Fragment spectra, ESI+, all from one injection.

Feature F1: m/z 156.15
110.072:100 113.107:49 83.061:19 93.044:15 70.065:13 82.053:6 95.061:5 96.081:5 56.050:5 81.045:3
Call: Fragments with one fitting formula: 83.061 C4H7N2+, 70.065 C4H8N+. Retention time: 939 s.

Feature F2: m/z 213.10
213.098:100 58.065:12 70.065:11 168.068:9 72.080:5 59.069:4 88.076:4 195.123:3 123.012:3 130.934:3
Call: Fragments with one fitting formula: 88.076 C4H10NO+, 72.080 C4H10N+, 70.065 C4H8N+, 58.065 C3H8N+. Retention time: 948 s.

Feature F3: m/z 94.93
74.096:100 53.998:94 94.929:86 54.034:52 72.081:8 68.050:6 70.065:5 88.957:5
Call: Unassigned. Retention time: 950 s.

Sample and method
Organism or sample type: Homo sapiens
MS platform: Q Exactive
Study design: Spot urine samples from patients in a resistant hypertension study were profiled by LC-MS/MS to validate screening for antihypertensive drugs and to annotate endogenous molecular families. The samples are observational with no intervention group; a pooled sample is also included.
Smoking: NonSmoker
Method: pHILIC, Q Exactive, positive mode MS/MS
Material: urine
Clinical group: resistant hypertension patients
Extract: chloroform/methanol/water (1:3:1)
Study: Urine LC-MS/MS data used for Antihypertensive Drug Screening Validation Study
